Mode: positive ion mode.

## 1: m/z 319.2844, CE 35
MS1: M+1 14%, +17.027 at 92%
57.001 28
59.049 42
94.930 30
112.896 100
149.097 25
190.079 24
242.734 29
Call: Ion formula probably C18H39O4+. Another ion of the same compound would help confirm this. Much of the strong signal is not assigned to this ion. tR 10.6 min.

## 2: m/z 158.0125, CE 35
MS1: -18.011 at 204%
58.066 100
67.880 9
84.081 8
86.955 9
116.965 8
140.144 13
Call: No confident match or formula. tR 10.6 min.

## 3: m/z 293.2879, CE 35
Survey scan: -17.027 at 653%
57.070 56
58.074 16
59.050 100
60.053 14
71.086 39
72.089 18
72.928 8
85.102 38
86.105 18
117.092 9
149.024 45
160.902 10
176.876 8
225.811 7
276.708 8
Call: Ion C16H38NO3+, likely [M+NH4]+ of C16H34O3; structure open. The selected precursor is its M+1 isotope peak. tR 10.6 min.

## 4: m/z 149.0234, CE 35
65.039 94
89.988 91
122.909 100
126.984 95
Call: Ion formula probably C8H5O3+. Much of the strong signal is not assigned to this ion. tR 10.7 min.

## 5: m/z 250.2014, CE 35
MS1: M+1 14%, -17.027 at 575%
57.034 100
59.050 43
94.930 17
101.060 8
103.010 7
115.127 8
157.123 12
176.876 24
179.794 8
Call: Ion formula probably C12H28NO4+. tR 10.7 min.
Possible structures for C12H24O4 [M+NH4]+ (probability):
  C=CCOCC(C)OCC(C)OCC(C)O (0.31)
  2-[2-(2-prop-2-enoxypropoxy)propoxy]propan-1-ol, C=CCOC(C)COC(C)COC(C)CO (0.05)
  none of these (0.64)

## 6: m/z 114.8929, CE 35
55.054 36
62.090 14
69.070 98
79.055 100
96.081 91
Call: Not annotated. The spectrum may be mixed. tR 10.7 min.

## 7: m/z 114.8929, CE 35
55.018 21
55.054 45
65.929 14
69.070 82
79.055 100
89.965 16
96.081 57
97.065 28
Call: No confident match or formula. The spectrum may be mixed. tR 10.6 min.

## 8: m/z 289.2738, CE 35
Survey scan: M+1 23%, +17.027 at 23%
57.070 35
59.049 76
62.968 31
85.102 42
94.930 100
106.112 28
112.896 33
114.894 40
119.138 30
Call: Ion formula probably C17H37O3+. A better scan would help confirm this. Much of the strong signal is not assigned to this ion. tR 10.7 min.

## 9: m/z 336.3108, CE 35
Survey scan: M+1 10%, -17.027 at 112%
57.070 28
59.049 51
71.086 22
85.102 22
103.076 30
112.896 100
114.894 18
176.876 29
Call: Assigned ions: 103.076 C5H11O2+, 59.049 C3H7O+. Ion formula probably C18H42NO4+. tR 10.6 min.
Possible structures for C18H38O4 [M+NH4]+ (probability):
  1-[2-[2-(2-methoxyethoxy)ethoxy]ethoxy]undecane, CCCCCCCCCCCOCCOCCOCCOC (0.53)
  none of these (0.47)

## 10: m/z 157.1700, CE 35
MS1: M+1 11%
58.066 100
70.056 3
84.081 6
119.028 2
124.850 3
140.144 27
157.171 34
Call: Peaks explained: 140.144 C9H18N+, 84.081 C5H10N+, 58.066 C3H8N+. Tentatively 4-Amino-2,2,6,6-tetramethylpyridine, CC1(C)CC(N)CC(C)(C)N1 (C9H20N2, [M+H]+). tR 10.7 min.
Possible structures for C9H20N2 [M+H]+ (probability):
  4-Amino-2,2,6,6-tetramethylpyridine, CC1(C)CC(N)CC(C)(C)N1 (0.66)
  none of these (0.34)

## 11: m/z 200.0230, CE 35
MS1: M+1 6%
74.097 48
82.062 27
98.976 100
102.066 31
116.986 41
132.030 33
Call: Likely inorganic or metal-containing ion. A better scan would help confirm this. tR 10.6 min.

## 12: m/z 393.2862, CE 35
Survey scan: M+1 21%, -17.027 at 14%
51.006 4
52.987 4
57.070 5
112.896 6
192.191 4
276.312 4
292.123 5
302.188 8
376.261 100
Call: Fragment formulas: 376.261 C21H34N3O3+, 57.070 C4H9+. Tentatively CC(C)(C)C(=O)Nc1cc(NC(=O)C(C)(C)C)cc(NC(=O)C(C)(C)C)c1 or a related isomer (C21H33N3O3, [M+NH4]+). Class: Benzene and substituted derivatives. tR 10.7 min.
Possible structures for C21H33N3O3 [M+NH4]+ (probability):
  CC(C)(C)C(=O)Nc1cc(NC(=O)C(C)(C)C)cc(NC(=O)C(C)(C)C)c1 (0.42)
  none of these (0.58)

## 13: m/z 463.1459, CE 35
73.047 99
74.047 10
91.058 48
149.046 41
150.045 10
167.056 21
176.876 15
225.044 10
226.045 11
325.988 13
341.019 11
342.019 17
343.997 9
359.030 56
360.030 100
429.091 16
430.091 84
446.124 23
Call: Likely siloxane background ion. tR 10.7 min.

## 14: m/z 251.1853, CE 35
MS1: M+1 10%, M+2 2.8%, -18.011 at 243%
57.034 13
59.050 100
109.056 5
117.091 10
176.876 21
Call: Main product ions: 117.091 C6H13O2+, 59.050 C3H7O+, 57.034 C3H5O+. Tentatively Tetrapropylene glycol, CC(O)COC(C)COC(C)COC(C)CO (C12H26O5, [M+H]+). Class: Organooxygen compounds. tR 10.7 min.
Possible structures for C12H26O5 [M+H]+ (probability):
  Tetrapropylene glycol, CC(O)COC(C)COC(C)COC(C)CO (0.53)
  CC(O)COC(C)COCC(C)OCC(C)O (0.06)
  1-[2-[2-(2-hydroxypropoxy)propoxy]propoxy]propan-2-ol, CC(O)COCC(C)OCC(C)OCC(C)O (0.05)
  CC(O)COCC(C)OC(C)COCC(C)O (0.05)
  3-[3-[3-(3-hydroxypropoxy)propoxy]propoxy]propan-1-ol, OCCCOCCCOCCCOCCCO (0.05)
  none of these (0.26)

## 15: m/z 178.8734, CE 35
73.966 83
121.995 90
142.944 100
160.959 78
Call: Likely inorganic or metal-containing ion. tR 10.6 min.

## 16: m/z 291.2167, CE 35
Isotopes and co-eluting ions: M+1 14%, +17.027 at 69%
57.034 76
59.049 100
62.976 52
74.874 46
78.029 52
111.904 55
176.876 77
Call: Main product ions: 59.049 C3H7O+, 57.034 C3H5O+. Ion formula probably C15H31O5+. Much of the strong signal is not assigned to this ion. tR 10.7 min.

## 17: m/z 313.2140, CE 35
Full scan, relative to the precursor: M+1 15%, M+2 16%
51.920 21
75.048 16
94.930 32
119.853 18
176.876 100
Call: The ion is C16H34KO3+. Another ion of the same compound would help confirm this. Much of the strong signal is not assigned to this ion. tR 10.7 min.

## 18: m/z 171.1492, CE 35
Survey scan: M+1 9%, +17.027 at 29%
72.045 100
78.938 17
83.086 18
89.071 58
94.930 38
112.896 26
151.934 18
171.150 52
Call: Fragments: 89.071 C3H9N2O+, 83.086 C6H11+, 72.045 C3H6NO+. Tentatively 3-Cyclohexyl-1,1-dimethylurea, CN(C)C(=O)NC1CCCCC1 (C9H18N2O, [M+H]+). tR 10.7 min.
Possible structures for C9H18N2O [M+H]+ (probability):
  3-Cyclohexyl-1,1-dimethylurea, CN(C)C(=O)NC1CCCCC1 (0.59)
  N,N,4,4,6-pentamethyl-5,6-dihydro-1,3-oxazin-2-amine, CC1CC(C)(C)N=C(N(C)C)O1 (0.05)
  none of these (0.36)

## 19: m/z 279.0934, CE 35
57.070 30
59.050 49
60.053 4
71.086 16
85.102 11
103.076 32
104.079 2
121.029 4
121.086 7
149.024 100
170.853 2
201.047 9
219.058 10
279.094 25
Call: Ion formula probably C18H16OP+. Much of the strong signal is not assigned to this ion. The spectrum may be mixed. tR 10.7 min.

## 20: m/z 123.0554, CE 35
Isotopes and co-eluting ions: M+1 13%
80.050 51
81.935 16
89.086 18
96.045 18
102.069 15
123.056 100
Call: Main product ions: 96.045 C5H6NO+, 80.050 C5H6N+. Tentatively Isonicotinamide, NC(=O)c1ccncc1 or a related isomer (C6H6N2O, [M+H]+). tR 10.7 min.
Possible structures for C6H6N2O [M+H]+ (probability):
  Nicotinamide, NC(=O)c1cccnc1 (0.30)
  Isonicotinamide, NC(=O)c1ccncc1 (0.30)
  none of these (0.40)

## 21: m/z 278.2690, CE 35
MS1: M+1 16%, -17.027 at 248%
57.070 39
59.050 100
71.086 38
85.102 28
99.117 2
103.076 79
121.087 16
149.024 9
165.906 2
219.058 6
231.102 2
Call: Assigned ions: 103.076 C5H11O2+, 59.050 C3H7O+, 57.070 C4H9+. Tentatively 1-[2-(2-methoxyethoxy)ethoxy]decane, CCCCCCCCCCOCCOCCOC or a related isomer (C15H32O3, [M+NH4]+). Class: Organooxygen compounds. tR 10.6 min.
Possible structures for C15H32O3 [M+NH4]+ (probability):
  1-[2-(2-methoxyethoxy)ethoxy]decane, CCCCCCCCCCOCCOCCOC (0.52)
  2-(1-decoxypropan-2-yloxy)ethanol, CCCCCCCCCCOCC(C)OCCO (0.04)
  none of these (0.44)

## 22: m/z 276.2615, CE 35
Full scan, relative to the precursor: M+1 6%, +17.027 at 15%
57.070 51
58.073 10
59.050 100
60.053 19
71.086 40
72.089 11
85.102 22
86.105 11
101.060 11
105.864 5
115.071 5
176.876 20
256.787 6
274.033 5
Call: Ion C16H35O3+, likely [M+H]+ of C16H34O3; structure open. The selected precursor is its M+1 isotope peak. tR 10.7 min.

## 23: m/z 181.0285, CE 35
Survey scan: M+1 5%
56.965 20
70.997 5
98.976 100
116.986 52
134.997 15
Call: Likely inorganic or metal-containing ion. tR 10.7 min.

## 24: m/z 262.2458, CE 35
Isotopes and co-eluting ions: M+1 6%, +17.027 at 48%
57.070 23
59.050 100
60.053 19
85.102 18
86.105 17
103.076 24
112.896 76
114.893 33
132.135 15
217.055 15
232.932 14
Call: The ion is C15H33O3+. The selected precursor is its M+1 isotope peak. tR 10.6 min.

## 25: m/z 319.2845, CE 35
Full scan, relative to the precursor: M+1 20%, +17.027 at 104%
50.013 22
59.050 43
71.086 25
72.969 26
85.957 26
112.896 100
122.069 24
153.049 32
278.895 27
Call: Ion formula probably C18H39O4+. Another ion of the same compound would help confirm this. Much of the strong signal is not assigned to this ion. tR 10.7 min.

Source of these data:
Organism: Vibrio cholerae
MS platform: Thermo Fusion Orbitrap
Sample: method: hilic pos; material: bacterial cells; strain: N16961 background; sample source: Bacterial origin; factor: mutanat
Study: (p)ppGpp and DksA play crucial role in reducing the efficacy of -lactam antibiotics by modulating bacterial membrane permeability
